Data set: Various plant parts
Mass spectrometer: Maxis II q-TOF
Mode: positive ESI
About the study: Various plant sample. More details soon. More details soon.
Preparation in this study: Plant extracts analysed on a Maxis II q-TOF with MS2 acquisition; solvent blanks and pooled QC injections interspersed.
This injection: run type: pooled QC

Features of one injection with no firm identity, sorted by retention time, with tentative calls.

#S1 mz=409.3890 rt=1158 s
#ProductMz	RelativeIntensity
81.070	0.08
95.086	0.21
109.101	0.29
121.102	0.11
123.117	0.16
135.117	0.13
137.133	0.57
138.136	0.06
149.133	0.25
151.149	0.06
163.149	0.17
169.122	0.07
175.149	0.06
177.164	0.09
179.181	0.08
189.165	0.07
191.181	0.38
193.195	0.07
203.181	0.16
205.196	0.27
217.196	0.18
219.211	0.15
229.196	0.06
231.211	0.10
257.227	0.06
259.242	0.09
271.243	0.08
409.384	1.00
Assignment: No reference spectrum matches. No formula scored well. By mass alone: 163.149 C12H19+, 151.149 C11H19+, 149.133 C11H17+, 137.133 C10H17+, 135.117 C10H15+, 123.117 C9H15+, 121.102 C9H13+.

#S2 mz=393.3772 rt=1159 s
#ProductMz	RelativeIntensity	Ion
81.069	0.03
83.084	0.01
95.017	0.03
95.086	0.04
109.066	0.02
109.101	0.05	C8H13+
110.102	0.01
123.081	0.03
123.117	0.17	C9H15+
124.120	0.02
127.076	0.01
141.092	0.11	C8H13O2+
149.022	0.04
151.113	0.12	C10H15O+
152.115	0.01
169.123	1.00	C10H17O2+
170.126	0.13
171.132	0.01
357.320	0.12
358.326	0.03
359.324	0.02
379.255	0.02
Assignment: Likely formula C26H48O2 ([M+H]+, ion C26H49O2+). Likely class: Fatty Acyls.

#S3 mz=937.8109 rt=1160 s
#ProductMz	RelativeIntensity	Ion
95.085	0.02
109.102	0.03
123.118	0.03
135.116	0.01
137.133	0.02
149.134	0.05	C11H17+
163.149	0.02
177.164	0.02
179.181	0.01
189.165	0.01
191.181	0.20	C14H23+
192.184	0.03
203.181	0.04
205.196	0.09	C15H25+
206.198	0.01
217.196	0.09	C16H25+
218.203	0.01
219.211	0.05	C16H27+
231.211	0.02
259.243	0.01
271.242	0.01
285.257	0.01
409.384	1.00	C30H49+
410.387	0.33
411.390	0.04
469.404	0.05	C32H53O2+
470.405	0.01
Assignment: Best ion formula, uncertain: C64H105O4+.
Chance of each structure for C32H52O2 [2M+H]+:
- CC(=O)OC1CCC2(C)C(CCC3(C)C2CC=C2C4C(C)C(C)CCC4(C)CCC23C)C1(C)C: 0.09
- beta-amyrin acetate, CC(=O)OC1CCC2(C)C(CCC3(C)C2CC=C2C4CC(C)(C)CCC4(C)CCC23C)C1(C)C: 0.06
- not listed: 0.85

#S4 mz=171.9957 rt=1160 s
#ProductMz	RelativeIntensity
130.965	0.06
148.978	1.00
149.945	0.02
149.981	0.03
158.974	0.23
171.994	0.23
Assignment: Reads as inorganic or metal-containing ion.

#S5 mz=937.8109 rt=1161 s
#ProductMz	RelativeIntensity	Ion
81.070	0.01
95.086	0.03
109.102	0.04
121.102	0.01
123.117	0.03
135.117	0.03
137.132	0.02
149.133	0.08	C11H17+
163.149	0.04	C12H19+
177.166	0.01
189.164	0.02
191.181	0.27	C14H23+
192.183	0.03
203.181	0.05	C15H23+
205.197	0.12	C15H25+
206.200	0.02
217.196	0.16	C16H25+
218.200	0.02
219.212	0.06	C16H27+
231.212	0.01
299.274	0.01
409.384	1.00	C30H49+
410.387	0.34
411.390	0.04
469.403	0.07	C32H53O2+
470.409	0.02
Assignment: Best ion formula, uncertain: C64H105O4+.
Chance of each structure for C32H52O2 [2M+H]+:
- CC(=O)OC1CCC2(C)C(CCC3(C)C2CC=C2C4C(C)C(C)CCC4(C)CCC23C)C1(C)C: 0.09
- beta-amyrin acetate, CC(=O)OC1CCC2(C)C(CCC3(C)C2CC=C2C4CC(C)(C)CCC4(C)CCC23C)C1(C)C: 0.06
- not listed: 0.85

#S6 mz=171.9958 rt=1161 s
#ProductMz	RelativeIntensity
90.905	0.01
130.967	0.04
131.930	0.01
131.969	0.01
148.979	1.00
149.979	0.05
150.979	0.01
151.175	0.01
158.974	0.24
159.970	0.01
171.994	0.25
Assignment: Reads as inorganic or metal-containing ion.

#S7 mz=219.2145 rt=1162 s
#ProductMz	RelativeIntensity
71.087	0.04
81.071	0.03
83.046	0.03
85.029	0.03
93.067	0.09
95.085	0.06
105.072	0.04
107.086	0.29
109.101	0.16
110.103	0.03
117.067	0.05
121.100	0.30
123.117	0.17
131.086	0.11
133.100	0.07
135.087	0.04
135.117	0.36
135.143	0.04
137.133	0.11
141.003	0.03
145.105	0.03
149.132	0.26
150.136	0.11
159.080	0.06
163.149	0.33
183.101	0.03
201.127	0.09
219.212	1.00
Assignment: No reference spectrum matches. No formula scored well. By mass alone: 71.087 C5H11+.

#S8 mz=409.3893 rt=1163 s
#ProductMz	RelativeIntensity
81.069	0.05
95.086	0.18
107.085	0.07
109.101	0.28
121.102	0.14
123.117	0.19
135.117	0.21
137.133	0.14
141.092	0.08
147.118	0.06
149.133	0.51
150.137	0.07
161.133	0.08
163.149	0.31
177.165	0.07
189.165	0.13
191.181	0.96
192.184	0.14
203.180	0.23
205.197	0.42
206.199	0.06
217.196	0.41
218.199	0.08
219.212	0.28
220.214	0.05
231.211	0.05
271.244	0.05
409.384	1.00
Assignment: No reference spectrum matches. No formula scored well. By mass alone: 163.149 C12H19+, 149.133 C11H17+, 137.133 C10H17+, 135.117 C10H15+, 123.117 C9H15+, 121.102 C9H13+, 95.086 C7H11+.

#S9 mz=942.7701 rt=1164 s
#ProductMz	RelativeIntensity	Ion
191.182	0.01
260.239	0.01
261.223	0.03
278.250	0.03
279.236	0.02
296.259	0.01
395.370	0.02
396.368	0.01
409.382	0.03
410.387	0.04
411.391	0.02
744.687	0.24	C48H90NO4+
745.692	0.11
746.692	0.02
762.697	1.00	C48H92NO5+
763.700	0.54	C52H91O3+
763.810	0.02
764.701	0.13
765.706	0.02
924.747	0.09	C54H102NO10+ (loss of H2O)
925.751	0.06
926.751	0.01
Assignment: A weak lead: HexCer 48:2;O5, C54H103NO11, [M+H]+.

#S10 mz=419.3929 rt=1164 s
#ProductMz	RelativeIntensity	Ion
81.069	0.04	C6H9+
83.085	0.03
85.101	0.03
95.050	0.02
95.086	0.23	C7H11+
96.088	0.02
97.100	0.04
111.118	0.04	C8H15+
123.080	0.20	C8H11O+
123.118	0.15	C9H15+
125.130	0.03
133.100	0.02
141.092	0.73	C8H13O2+
142.095	0.07
149.025	0.06
151.110	0.20	C10H15O+
152.114	0.04
167.055	0.04
169.033	0.03
169.123	1.00	C10H17O2+
170.128	0.14
175.113	0.03
176.114	0.01
193.119	0.02
401.358	0.02
405.324	0.02
406.321	0.02
419.391	0.15	C28H51O2+ (precursor)
Assignment: Best ion formula, uncertain: C28H51O2+.
Chance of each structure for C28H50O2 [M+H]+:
- [(Z)-octadec-9-enyl] 3-cyclohexyl-2-methylprop-2-enoate, CCCCCCCCC=CCCCCCCCCOC(=O)C(C)=CC1CCCCC1: 0.16
- CCCCCCCCC=CCCCCCCCCOC(=O)C1C(C=C(C)C)C1(C)C (in silico): 0.09
- not listed: 0.75

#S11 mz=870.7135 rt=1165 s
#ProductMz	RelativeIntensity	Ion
95.053	0.01
97.065	0.02
109.100	0.03
199.117	0.02
237.131	0.03
263.235	0.03
267.179	0.05	C12H27O6+
277.158	0.03
279.175	0.11	C20H23O+
280.264	0.02
295.169	0.10	C20H23O2+
313.178	0.09	C20H25O3+
365.204	0.04
365.211	0.05	C24H29O3+
366.209	0.01
383.224	0.08
384.226	0.02
410.386	0.01
663.455	0.06
663.498	0.03
664.450	0.02
672.634	0.02
690.653	0.07	C48H84NO+
691.629	0.02
708.649	1.00	C44H86NO5+
709.656	0.50
710.660	0.06
759.526	0.02
Assignment: Best ion formula, uncertain: C50H96NO10+. A better scan would help confirm this.

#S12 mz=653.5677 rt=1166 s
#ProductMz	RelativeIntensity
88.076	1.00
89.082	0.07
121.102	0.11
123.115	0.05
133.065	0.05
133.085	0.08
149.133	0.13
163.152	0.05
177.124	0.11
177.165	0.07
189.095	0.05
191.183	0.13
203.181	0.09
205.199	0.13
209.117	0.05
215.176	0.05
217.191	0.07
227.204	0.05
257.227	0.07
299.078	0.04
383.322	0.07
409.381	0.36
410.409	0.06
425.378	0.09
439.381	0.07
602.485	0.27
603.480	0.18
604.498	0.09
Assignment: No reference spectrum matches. No formula scored well. By mass alone: 149.133 C11H17+, 121.102 C9H13+, 88.076 C4H10NO+.

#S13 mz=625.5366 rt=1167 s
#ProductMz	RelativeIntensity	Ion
81.069	0.10	C6H9+
95.085	0.22	C7H11+
107.048	0.09	C7H7O+
109.102	0.12	C8H13+
111.122	0.09
133.067	0.09
133.100	0.11	C10H13+
135.119	0.13
149.129	0.10	C6H17N2O2+
161.134	0.13	C12H17+
163.149	0.08	C12H19+
175.111	0.13	C12H15O+
177.117	0.08
177.168	0.24
189.165	0.08	C14H21+
191.182	0.24
205.197	0.13	C15H25+
217.197	0.07	C16H25+
219.209	0.10
257.233	0.08
259.240	0.25
269.223	0.07	C15H29N2O2+
271.244	0.11	C20H31+
409.383	1.00
410.389	0.35
412.389	0.09
577.394	0.36
579.394	0.08
Assignment: Best ion formula, uncertain: C40H69N2O3+. Another ion of the same compound would help confirm this.

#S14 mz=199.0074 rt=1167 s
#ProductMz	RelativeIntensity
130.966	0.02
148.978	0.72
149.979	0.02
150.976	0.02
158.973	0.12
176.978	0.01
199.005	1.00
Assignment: Reads as inorganic or metal-containing ion.

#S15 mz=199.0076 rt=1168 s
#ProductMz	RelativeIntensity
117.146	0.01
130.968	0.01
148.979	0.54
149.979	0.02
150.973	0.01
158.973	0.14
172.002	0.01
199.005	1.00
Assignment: Reads as inorganic or metal-containing ion.
